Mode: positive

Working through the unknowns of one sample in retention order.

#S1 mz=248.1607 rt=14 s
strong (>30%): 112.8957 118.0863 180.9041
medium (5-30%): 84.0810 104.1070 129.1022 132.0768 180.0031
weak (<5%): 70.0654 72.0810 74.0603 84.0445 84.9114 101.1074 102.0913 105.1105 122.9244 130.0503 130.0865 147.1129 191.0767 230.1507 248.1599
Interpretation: Best ion formula, uncertain: C10H22N3O4+. This ion alone may not settle the call. Some main peaks are unassigned, so the spectrum may be mixed.

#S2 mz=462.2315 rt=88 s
strong (>30%): 247.1326 [C15H19O3+] 265.1434 [C15H21O4+ (C6H15NO6 lost)]
medium (5-30%): 70.0656 72.0810 84.0444 86.0968 102.0552 135.0807 [C9H11O+] 161.0962 [C11H13O+] 175.0759 [C11H11O2+] 187.1108 203.1074 [C13H15O2+] 243.1345
weak (<5%): 75.0178 266.1479
Interpretation: [M+NH4]+ of C21H32O10; a weak lead is dihydrophaseic acid 4-O-glucoside, CC(C=CC1(O)C2(C)COC1(C)CC(OC1OC(CO)C(O)C(O)C1O)C2)=CC(=O)O or something close to it. Class: Prenol lipids.
Structure candidates for C21H32O10 [M+NH4]+, most likely first: dihydrophaseic acid 4-O-glucoside, CC(C=CC1(O)C2(C)COC1(C)CC(OC1OC(CO)C(O)C(O)C1O)C2)=CC(=O)O (55%); CC1C2(OC3OC(CO)C(O)C(O)C3O)CC34CC(=O)OC3(CC(O)C4C)C1(C)CO2 (7%); CC(C=CC1(O)C2(C)COC1(C)CC(O)C2)=CC(=O)OC1OC(CO)C(O)C(O)C1O (6%); not listed (32%)

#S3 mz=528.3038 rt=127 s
strong (>30%): 70.0654 [C4H8N+] 72.0810 [C4H10N+] 86.0966 [C5H12N+] 185.1652 [C10H21N2O+] 187.1078 [C8H15N2O3+]
medium (5-30%): 74.0603 [C3H8NO+] 84.0446 [C4H6NO+] 84.0807 [C5H10N+] 90.0550 [C3H8NO2+] 102.0551 [C4H8NO2+] 110.0713 [C5H8N3+] 129.1023 [C6H13N2O+] 136.0752 [C8H10NO+] 155.0813 [C7H11N2O2+] 181.0973 [C9H13N2O2+] 209.0919 [C10H13N2O3+] 213.1598 [C11H21N2O2+]
weak (<5%): 54.9454 60.0450 91.9244 113.0716 116.0706 121.0287 127.8570 183.1502 266.1489 325.1906
Interpretation: Best ion formula, uncertain: C24H42N5O8+.

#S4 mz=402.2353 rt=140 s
strong (>30%): 70.0654 [C4H8N+] 72.0811 [C4H10N+] 84.0809 [C5H10N+] 86.0965 [C5H12N+] 87.0553 [C3H7N2O+] 120.0808 [C8H10N+] 143.1180 [C7H15N2O+] 215.1031 [C9H15N2O4+ (C8H17N3O2 lost)] 232.1293 [C9H18N3O4+ (C8H14N2O2 lost)]
medium (5-30%): 74.0603 [C3H8NO+] 84.0445 [C4H6NO+] 101.0712 [C4H9N2O+] 102.0552 [C4H8NO2+] 110.0714 [C5H8N3+] 116.0706 [C5H10NO2+] 127.0870 [C6H11N2O+] 129.1023 [C6H13N2O+] 141.1025 [C7H13N2O+] 152.0705 [C8H10NO2+] 171.1131 [C8H15N2O2+] 173.0920 [C7H13N2O3+] 186.1237 [C8H16N3O2+] 187.1082 [C8H15N2O3+] 198.0763 [C9H12NO4+] 215.1394 [C10H19N2O3+ (C7H13N3O3 lost)] 285.1559 [C12H21N4O4+ (C5H11NO2 lost)] 286.1398 [C12H20N3O5+ (C5H12N2O lost)] 316.6922
Interpretation: Ion C17H32N5O6+, likely [M+H]+ of C17H31N5O6; structure open. Class: Polypeptides.

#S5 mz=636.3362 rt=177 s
strong (>30%): 70.0655 [C4H8N+] 72.0811 [C4H10N+] 84.0810 [C5H10N+] 86.0966 [C5H12N+] 129.1024 [C6H13N2O+]
medium (5-30%): 60.0449 [C2H6NO+] 74.0604 [C3H8NO+] 84.0445 [C4H6NO+] 87.0553 [C3H7N2O+] 102.0552 [C4H8NO2+] 110.0715 [C5H8N3+] 120.0808 [C8H10N+] 136.0757 [C8H10NO+] 145.0612 [C5H9N2O3+] 171.1133 [C8H15N2O2+] 330.1769 340.1633 443.2612 [C19H35N6O6+ (C10H11NO3 lost)]
weak (<5%): 127.0863 166.0856 173.1283 183.1504 185.0922 [C8H13N2O3+] 186.1236 [C8H16N3O2+] 202.0833 212.1046 259.1036 312.1644
Interpretation: Best ion formula, uncertain: C29H46N7O9+.

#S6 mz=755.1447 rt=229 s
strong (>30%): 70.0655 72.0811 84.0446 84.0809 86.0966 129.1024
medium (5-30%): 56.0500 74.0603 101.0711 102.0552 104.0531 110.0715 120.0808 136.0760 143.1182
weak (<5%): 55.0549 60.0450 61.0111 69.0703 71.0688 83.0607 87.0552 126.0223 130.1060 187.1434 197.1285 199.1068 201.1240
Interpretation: By mass alone: 143.1182 C7H15N2O+, 136.0760 C8H10NO+, 129.1024 C6H13N2O+, 120.0808 C8H10N+, 110.0715 C5H8N3+, 102.0552 C4H8NO2+, 101.0711 C4H9N2O+, 86.0966 C5H12N+, 84.0809 C5H10N+, 84.0446 C4H6NO+, 74.0603 C3H8NO+, 72.0811 C4H10N+, 70.0655 C4H8N+, 56.0500 C3H6N+. Commonly read as 136.0760 (tyrosine immonium), 120.0808 (phenylalanine immonium), 110.0715 (histidine immonium), though other structures fit. Formula: undetermined. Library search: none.

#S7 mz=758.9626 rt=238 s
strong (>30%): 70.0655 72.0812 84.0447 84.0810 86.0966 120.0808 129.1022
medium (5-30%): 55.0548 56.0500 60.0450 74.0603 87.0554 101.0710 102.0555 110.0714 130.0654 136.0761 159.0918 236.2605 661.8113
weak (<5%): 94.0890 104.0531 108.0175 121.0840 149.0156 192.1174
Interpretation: By mass alone: 159.0918 C10H11N2+, 136.0761 C8H10NO+, 130.0654 C9H8N+, 129.1022 C6H13N2O+, 120.0808 C8H10N+, 110.0714 C5H8N3+, 102.0555 C4H8NO2+, 101.0710 C4H9N2O+, 87.0554 C3H7N2O+, 86.0966 C5H12N+, 84.0810 C5H10N+, 84.0447 C4H6NO+, 74.0603 C3H8NO+, 72.0812 C4H10N+, 70.0655 C4H8N+, 60.0450 C2H6NO+, 56.0500 C3H6N+, 55.0548 C4H7+. Commonly read as 136.0761 (tyrosine immonium), 120.0808 (phenylalanine immonium), 110.0714 (histidine immonium), though other structures fit. Formula: undetermined. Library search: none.

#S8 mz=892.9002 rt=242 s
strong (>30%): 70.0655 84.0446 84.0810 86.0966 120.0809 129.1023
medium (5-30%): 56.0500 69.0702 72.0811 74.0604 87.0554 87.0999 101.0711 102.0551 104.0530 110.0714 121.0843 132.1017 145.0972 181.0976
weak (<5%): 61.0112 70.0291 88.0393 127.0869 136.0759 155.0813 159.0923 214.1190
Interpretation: By mass alone: 145.0972 C6H13N2O2+, 132.1017 C6H14NO2+, 129.1023 C6H13N2O+, 120.0809 C8H10N+, 110.0714 C5H8N3+, 102.0551 C4H8NO2+, 101.0711 C4H9N2O+, 87.0554 C3H7N2O+, 86.0966 C5H12N+, 84.0810 C5H10N+, 84.0446 C4H6NO+, 74.0604 C3H8NO+, 72.0811 C4H10N+, 70.0655 C4H8N+, 69.0702 C5H9+, 56.0500 C3H6N+. Commonly read as 120.0809 (phenylalanine immonium), 110.0714 (histidine immonium), 86.0966 (leucine or isoleucine immonium), though other structures fit. Formula: undetermined. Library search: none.

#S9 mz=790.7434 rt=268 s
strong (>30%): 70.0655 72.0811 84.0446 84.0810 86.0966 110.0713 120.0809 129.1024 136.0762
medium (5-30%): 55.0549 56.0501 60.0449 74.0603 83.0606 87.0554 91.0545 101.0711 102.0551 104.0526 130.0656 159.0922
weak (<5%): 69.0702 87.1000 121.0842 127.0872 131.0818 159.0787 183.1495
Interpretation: By mass alone: 159.0922 C10H11N2+, 136.0762 C8H10NO+, 130.0656 C9H8N+, 129.1024 C6H13N2O+, 120.0809 C8H10N+, 110.0713 C5H8N3+, 102.0551 C4H8NO2+, 101.0711 C4H9N2O+, 91.0545 C7H7+, 87.0554 C3H7N2O+, 86.0966 C5H12N+, 84.0810 C5H10N+, 84.0446 C4H6NO+, 83.0606 C4H7N2+, 74.0603 C3H8NO+, 72.0811 C4H10N+, 70.0655 C4H8N+, 60.0449 C2H6NO+, 56.0501 C3H6N+, 55.0549 C4H7+. Commonly read as 136.0762 (tyrosine immonium), 120.0809 (phenylalanine immonium), 110.0713 (histidine immonium), though other structures fit. Formula: undetermined. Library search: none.

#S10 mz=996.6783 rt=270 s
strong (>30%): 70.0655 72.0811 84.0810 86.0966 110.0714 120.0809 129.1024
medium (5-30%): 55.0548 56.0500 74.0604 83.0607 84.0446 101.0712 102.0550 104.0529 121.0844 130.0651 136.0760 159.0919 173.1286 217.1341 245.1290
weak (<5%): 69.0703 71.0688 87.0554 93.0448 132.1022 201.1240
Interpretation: By mass alone: 173.1286 C8H17N2O2+, 159.0919 C10H11N2+, 136.0760 C8H10NO+, 130.0651 C9H8N+, 129.1024 C6H13N2O+, 120.0809 C8H10N+, 110.0714 C5H8N3+, 102.0550 C4H8NO2+, 101.0712 C4H9N2O+, 86.0966 C5H12N+, 84.0810 C5H10N+, 84.0446 C4H6NO+, 83.0607 C4H7N2+, 74.0604 C3H8NO+, 72.0811 C4H10N+, 70.0655 C4H8N+, 56.0500 C3H6N+, 55.0548 C4H7+. Commonly read as 120.0809 (phenylalanine immonium), 110.0714 (histidine immonium), 86.0966 (leucine or isoleucine immonium), though other structures fit. Formula: undetermined. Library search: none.

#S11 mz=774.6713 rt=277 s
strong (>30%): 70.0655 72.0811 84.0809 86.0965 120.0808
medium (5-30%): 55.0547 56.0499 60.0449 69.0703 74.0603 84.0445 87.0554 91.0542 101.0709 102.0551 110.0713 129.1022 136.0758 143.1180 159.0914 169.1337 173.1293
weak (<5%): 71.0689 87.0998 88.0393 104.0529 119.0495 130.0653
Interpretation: By mass alone: 169.1337 C9H17N2O+, 159.0914 C10H11N2+, 143.1180 C7H15N2O+, 136.0758 C8H10NO+, 129.1022 C6H13N2O+, 120.0808 C8H10N+, 110.0713 C5H8N3+, 102.0551 C4H8NO2+, 101.0709 C4H9N2O+, 91.0542 C7H7+, 87.0554 C3H7N2O+, 86.0965 C5H12N+, 84.0809 C5H10N+, 84.0445 C4H6NO+, 74.0603 C3H8NO+, 72.0811 C4H10N+, 70.0655 C4H8N+, 69.0703 C5H9+, 60.0449 C2H6NO+, 56.0499 C3H6N+, 55.0547 C4H7+. Commonly read as 136.0758 (tyrosine immonium), 120.0808 (phenylalanine immonium), 86.0965 (leucine or isoleucine immonium), though other structures fit. Formula: undetermined. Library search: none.

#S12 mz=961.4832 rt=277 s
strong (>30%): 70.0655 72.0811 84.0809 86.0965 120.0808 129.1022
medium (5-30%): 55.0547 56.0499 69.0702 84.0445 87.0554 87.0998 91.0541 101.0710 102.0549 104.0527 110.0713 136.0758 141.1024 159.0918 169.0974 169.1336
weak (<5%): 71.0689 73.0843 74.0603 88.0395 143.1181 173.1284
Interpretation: By mass alone: 169.1336 C9H17N2O+, 169.0974 C8H13N2O2+, 159.0918 C10H11N2+, 141.1024 C7H13N2O+, 136.0758 C8H10NO+, 129.1022 C6H13N2O+, 120.0808 C8H10N+, 110.0713 C5H8N3+, 102.0549 C4H8NO2+, 101.0710 C4H9N2O+, 91.0541 C7H7+, 87.0554 C3H7N2O+, 86.0965 C5H12N+, 84.0809 C5H10N+, 84.0445 C4H6NO+, 72.0811 C4H10N+, 70.0655 C4H8N+, 69.0702 C5H9+, 56.0499 C3H6N+, 55.0547 C4H7+. Commonly read as 136.0758 (tyrosine immonium), 120.0808 (phenylalanine immonium), 86.0965 (leucine or isoleucine immonium), though other structures fit. Formula: undetermined. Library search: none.

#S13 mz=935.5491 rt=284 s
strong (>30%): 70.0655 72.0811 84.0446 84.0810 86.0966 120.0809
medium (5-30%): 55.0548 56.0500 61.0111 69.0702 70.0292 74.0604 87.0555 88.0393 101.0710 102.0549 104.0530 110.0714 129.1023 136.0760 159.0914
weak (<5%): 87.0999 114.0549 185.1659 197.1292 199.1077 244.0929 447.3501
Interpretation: By mass alone: 159.0914 C10H11N2+, 136.0760 C8H10NO+, 129.1023 C6H13N2O+, 120.0809 C8H10N+, 110.0714 C5H8N3+, 102.0549 C4H8NO2+, 101.0710 C4H9N2O+, 88.0393 C3H6NO2+, 87.0555 C3H7N2O+, 86.0966 C5H12N+, 84.0810 C5H10N+, 84.0446 C4H6NO+, 74.0604 C3H8NO+, 72.0811 C4H10N+, 70.0655 C4H8N+, 70.0292 C3H4NO+, 69.0702 C5H9+, 56.0500 C3H6N+, 55.0548 C4H7+. Commonly read as 136.0760 (tyrosine immonium), 120.0809 (phenylalanine immonium), 110.0714 (histidine immonium), though other structures fit. Formula: undetermined. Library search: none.

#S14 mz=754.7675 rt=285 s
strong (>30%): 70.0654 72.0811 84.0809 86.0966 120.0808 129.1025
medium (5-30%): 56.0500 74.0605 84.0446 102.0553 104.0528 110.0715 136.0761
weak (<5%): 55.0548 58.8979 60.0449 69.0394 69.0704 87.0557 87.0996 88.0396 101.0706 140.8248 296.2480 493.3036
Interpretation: By mass alone: 136.0761 C8H10NO+, 129.1025 C6H13N2O+, 120.0808 C8H10N+, 110.0715 C5H8N3+, 102.0553 C4H8NO2+, 86.0966 C5H12N+, 84.0809 C5H10N+, 84.0446 C4H6NO+, 74.0605 C3H8NO+, 72.0811 C4H10N+, 70.0654 C4H8N+, 56.0500 C3H6N+. Commonly read as 136.0761 (tyrosine immonium), 120.0808 (phenylalanine immonium), 110.0715 (histidine immonium), though other structures fit. Formula candidates: C48H100NO4+ 0.20. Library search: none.

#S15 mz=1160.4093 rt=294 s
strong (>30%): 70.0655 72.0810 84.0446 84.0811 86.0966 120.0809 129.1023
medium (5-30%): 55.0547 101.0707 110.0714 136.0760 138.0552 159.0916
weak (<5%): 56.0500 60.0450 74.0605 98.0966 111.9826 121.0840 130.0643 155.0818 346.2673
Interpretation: By mass alone: 159.0916 C10H11N2+, 138.0552 C7H8NO2+, 136.0760 C8H10NO+, 129.1023 C6H13N2O+, 120.0809 C8H10N+, 110.0714 C5H8N3+, 101.0707 C4H9N2O+, 86.0966 C5H12N+, 84.0811 C5H10N+, 84.0446 C4H6NO+, 72.0810 C4H10N+, 70.0655 C4H8N+, 55.0547 C4H7+. Commonly read as 159.0916 (tryptophan immonium), 136.0760 (tyrosine immonium), 120.0809 (phenylalanine immonium), though other structures fit. Formula: undetermined. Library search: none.
